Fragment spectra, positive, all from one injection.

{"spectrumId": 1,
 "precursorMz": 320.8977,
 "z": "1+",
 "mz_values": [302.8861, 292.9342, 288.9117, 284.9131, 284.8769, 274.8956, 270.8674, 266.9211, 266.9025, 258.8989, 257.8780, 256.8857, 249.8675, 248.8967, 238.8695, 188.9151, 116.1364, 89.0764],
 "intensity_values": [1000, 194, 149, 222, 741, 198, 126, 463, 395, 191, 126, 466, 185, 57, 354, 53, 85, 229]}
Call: Likely inorganic or metal-containing ion. Eluted at 20.2 min.

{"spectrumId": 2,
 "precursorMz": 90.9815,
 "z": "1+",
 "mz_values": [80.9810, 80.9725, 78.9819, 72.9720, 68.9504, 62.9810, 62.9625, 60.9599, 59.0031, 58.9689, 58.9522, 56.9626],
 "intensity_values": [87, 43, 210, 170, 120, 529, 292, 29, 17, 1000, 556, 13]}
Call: Likely inorganic or metal-containing ion. Eluted at 19.0 min.

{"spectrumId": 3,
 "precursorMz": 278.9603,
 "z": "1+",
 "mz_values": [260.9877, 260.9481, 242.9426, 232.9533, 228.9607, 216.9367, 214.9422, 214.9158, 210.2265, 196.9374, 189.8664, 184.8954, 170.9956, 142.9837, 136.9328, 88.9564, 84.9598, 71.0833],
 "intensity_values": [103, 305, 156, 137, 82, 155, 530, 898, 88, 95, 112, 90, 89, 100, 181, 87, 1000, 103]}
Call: Likely inorganic or metal-containing ion. Eluted at 18.3 min.

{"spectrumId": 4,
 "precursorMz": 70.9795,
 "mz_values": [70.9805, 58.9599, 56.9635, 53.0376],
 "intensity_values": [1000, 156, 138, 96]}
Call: Likely inorganic or metal-containing ion. Eluted at 20.2 min.

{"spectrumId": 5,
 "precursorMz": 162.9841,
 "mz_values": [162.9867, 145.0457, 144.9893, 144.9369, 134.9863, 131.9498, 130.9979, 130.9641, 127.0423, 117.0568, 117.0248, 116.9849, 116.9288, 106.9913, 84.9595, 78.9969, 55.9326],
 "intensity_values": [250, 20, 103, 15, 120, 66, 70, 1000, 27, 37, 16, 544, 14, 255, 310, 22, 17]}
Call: Likely inorganic or metal-containing ion. Eluted at 20.3 min.

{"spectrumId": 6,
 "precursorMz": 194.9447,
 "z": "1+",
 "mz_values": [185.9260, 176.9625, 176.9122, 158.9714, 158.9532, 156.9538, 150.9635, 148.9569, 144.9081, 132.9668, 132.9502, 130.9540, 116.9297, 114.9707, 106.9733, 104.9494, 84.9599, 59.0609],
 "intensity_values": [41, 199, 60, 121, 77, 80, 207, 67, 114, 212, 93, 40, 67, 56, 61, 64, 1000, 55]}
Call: Likely inorganic or metal-containing ion. Eluted at 20.0 min.

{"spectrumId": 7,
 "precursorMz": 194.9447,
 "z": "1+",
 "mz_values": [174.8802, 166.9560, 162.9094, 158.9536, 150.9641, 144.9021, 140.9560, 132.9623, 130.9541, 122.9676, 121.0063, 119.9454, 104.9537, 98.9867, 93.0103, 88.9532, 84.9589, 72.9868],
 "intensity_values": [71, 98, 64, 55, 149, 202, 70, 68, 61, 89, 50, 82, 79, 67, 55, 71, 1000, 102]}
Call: Likely inorganic or metal-containing ion. Eluted at 19.5 min.

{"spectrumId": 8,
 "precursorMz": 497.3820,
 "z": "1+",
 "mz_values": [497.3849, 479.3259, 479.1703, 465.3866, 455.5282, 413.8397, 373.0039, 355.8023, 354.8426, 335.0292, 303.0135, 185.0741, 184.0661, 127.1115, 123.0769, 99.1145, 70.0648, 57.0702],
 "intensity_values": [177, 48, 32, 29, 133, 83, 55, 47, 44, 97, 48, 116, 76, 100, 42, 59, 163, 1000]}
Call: No annotation. Eluted at 18.2 min.

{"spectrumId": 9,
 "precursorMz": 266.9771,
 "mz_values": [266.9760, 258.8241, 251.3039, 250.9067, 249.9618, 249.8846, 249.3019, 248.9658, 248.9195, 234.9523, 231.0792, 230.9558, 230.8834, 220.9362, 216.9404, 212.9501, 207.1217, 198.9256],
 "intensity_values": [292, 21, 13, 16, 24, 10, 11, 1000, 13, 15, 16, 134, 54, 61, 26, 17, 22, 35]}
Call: Losses from the precursor: H2O to 248.9658, 2 H2O to 230.9558. Formula candidates: C9H13BrClO2+ (53% of fragment height). Assuming C9H13BrClO2+: fragments: 248.9658 C9H11BrClO+, 230.9558 C9H9BrCl+, 220.9362 C7H7BrClO+. Eluted at 20.0 min.

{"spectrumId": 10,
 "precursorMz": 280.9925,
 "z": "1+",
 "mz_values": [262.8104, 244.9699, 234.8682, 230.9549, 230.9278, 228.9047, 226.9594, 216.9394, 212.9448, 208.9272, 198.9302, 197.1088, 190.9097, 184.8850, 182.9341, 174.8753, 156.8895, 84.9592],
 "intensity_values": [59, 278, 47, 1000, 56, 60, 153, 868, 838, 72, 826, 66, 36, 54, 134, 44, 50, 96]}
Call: Likely inorganic or metal-containing ion. Eluted at 20.1 min.

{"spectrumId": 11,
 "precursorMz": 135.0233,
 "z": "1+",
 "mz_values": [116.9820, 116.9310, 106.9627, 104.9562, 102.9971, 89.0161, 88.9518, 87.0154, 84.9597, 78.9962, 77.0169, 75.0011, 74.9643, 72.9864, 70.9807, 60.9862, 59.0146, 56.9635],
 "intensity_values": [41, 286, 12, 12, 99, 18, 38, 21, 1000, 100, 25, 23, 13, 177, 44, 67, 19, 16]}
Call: Likely inorganic or metal-containing ion. Eluted at 19.9 min.

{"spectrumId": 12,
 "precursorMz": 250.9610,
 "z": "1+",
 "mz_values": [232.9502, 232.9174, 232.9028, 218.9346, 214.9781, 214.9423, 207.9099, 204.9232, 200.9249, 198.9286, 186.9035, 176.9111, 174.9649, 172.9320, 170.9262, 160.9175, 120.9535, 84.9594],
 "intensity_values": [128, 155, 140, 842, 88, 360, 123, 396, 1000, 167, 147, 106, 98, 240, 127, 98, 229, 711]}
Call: Likely inorganic or metal-containing ion. Eluted at 19.4 min.

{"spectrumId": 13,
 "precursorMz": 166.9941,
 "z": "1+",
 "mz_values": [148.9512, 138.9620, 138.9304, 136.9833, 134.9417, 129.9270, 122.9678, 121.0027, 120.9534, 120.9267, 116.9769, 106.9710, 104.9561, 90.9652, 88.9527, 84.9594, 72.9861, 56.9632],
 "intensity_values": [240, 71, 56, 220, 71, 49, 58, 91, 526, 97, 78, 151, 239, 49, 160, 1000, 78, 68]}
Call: Likely inorganic or metal-containing ion. Eluted at 20.5 min.

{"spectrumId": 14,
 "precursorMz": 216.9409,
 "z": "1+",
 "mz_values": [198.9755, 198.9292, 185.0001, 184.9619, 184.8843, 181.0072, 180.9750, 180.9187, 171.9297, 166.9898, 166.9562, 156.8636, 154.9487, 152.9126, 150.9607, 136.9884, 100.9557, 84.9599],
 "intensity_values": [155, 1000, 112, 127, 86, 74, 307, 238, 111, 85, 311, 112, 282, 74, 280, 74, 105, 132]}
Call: Likely inorganic or metal-containing ion. Eluted at 19.4 min.

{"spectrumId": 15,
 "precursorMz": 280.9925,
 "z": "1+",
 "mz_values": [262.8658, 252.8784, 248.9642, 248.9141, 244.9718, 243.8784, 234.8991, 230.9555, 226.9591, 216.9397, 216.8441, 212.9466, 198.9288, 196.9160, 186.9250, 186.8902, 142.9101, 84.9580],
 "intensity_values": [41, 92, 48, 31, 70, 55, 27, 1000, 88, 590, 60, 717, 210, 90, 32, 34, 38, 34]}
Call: Likely inorganic or metal-containing ion. Eluted at 19.1 min.

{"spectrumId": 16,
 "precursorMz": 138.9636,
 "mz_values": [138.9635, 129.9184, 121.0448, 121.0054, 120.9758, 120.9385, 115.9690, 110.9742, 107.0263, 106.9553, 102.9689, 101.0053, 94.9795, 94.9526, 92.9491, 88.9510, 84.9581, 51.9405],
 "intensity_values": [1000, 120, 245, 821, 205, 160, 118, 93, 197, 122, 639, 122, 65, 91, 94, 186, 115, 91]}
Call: Likely inorganic or metal-containing ion. Eluted at 19.4 min.

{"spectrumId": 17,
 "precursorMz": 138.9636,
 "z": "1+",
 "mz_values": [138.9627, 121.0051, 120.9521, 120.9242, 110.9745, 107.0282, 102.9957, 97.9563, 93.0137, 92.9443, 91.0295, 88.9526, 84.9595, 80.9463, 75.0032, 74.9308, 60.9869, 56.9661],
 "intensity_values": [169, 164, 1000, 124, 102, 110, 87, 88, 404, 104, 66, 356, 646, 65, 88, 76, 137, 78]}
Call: Likely inorganic or metal-containing ion. Eluted at 20.4 min.

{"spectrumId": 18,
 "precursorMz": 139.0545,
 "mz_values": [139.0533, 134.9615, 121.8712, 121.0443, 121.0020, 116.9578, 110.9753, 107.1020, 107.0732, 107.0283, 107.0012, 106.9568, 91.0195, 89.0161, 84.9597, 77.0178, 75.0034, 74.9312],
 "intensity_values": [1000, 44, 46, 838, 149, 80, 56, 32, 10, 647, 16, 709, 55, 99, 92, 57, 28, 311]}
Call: Losses from the precursor: H2O to 121.0443, CH4O to 107.0283. Eluted at 18.3 min.

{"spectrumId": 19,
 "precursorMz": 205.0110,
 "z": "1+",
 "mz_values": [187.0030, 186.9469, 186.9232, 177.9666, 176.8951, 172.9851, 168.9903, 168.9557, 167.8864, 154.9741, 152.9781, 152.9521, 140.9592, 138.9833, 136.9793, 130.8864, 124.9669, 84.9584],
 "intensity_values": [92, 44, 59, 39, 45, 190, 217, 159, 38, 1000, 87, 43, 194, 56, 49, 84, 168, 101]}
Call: Likely inorganic or metal-containing ion. Eluted at 20.1 min.

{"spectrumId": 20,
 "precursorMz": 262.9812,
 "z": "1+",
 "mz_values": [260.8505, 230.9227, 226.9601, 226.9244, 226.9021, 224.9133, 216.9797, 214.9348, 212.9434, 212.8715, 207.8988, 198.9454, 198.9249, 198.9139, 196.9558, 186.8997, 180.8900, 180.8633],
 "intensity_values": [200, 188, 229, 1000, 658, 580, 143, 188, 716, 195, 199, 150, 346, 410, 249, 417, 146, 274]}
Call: Likely inorganic or metal-containing ion. Eluted at 20.1 min.

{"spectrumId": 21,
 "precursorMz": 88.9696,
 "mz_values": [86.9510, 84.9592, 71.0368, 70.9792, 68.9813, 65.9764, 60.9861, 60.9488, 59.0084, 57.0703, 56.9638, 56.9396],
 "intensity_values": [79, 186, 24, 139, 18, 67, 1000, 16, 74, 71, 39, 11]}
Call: Likely inorganic or metal-containing ion. Eluted at 20.3 min.

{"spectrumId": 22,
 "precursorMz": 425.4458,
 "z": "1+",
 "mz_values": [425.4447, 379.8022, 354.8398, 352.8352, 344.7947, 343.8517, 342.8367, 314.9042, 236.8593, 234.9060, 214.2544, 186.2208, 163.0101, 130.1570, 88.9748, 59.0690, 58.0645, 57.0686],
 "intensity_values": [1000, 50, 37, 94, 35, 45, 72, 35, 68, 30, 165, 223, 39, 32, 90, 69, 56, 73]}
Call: Tentative composition C27H57N2O+. Eluted at 18.3 min.

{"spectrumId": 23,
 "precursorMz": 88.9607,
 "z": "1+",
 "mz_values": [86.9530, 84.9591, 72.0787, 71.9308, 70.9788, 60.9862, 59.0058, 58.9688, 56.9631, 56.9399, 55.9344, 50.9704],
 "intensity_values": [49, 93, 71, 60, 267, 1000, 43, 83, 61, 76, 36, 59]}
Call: Likely inorganic or metal-containing ion. Eluted at 19.9 min.

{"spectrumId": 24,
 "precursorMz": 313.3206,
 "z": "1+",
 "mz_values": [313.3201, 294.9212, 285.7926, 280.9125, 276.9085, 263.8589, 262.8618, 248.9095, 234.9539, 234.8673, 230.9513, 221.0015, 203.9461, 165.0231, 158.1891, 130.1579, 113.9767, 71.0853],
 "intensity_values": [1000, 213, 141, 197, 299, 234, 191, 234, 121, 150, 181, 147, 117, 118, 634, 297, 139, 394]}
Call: Tentative composition C19H41N2O+. Much of the strong signal is not assigned to this ion. Eluted at 18.3 min.

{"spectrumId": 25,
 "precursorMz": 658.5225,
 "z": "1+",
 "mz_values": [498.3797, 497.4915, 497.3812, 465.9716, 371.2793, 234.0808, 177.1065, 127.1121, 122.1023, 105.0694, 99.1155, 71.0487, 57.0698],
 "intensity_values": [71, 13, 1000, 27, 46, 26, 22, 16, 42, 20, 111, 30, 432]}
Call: [M+NH4]+ of C37H68O8; a weak lead is CCCCC(CC)C(=O)OCC(COC(=O)C(CC)CCCC)(COC(=O)C(CC)CCCC)COC(=O)C(CC)CCCC or something close to it. Likely class: Carboxylic acids and derivatives. Eluted at 18.1 min.
Annotated peaks: 57.0698: C4H9+; 99.1155: C7H15+; 371.2793: C21H39O5+; 497.3812: C29H53O6+
Chance of each structure for C37H68O8 [M+NH4]+: 0.25 CCCCC(CC)C(=O)OCC(COC(=O)C(CC)CCCC)(COC(=O)C(CC)CCCC)COC(=O)C(CC)CCCC; 0.13 CCCC(CCC)C(=O)OCC(COC(=O)C(CCC)CCC)(COC(=O)C(CCC)CCC)COC(=O)C(CCC)CCC; 0.05 CC(C)C(C(=O)OCC(COC(=O)C(C(C)C)C(C)C)(COC(=O)C(C(C)C)C(C)C)COC(=O)C(C(C)C)C(C)C)C(C)C; 0.04 [3-octanoyloxy-2,2-bis(octanoyloxymethyl)propyl] octanoate, CCCCCCCC(=O)OCC(COC(=O)CCCCCCC)(COC(=O)CCCCCCC)COC(=O)CCCCCCC; 0.53 none of these

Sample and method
Organism: Mus musculus
MS platform: 6545 Q-TOF LC/MS
Preparation in this study: BALF extracted with chloroform-methanol-water (1:3:1); LC-MS/MS on Agilent 6545 Q-TOF, Poroshell 120 SB-C18 column (2.1 x 100 mm, 2.7 um), positive electrospray.
Study design: Bronchoalveolar lavage fluid from mice with or without induced acute respiratory distress syndrome was analysed by untargeted metabolomics. ARDS mice were treated with engineered extracellular vesicles carrying IL-10 or IL-4, and compared with sham-treated and LPS-only mice and with healthy controls.
Extract: chloroform-methanol-water (1:3:1)
Health: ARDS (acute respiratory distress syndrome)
Material: bronchoalveolar lavage fluid
Latitude and longitude as deposited: 40.00 N, 83.02 W
Treatment: IL-4 engineered extracellular vesicles
Title: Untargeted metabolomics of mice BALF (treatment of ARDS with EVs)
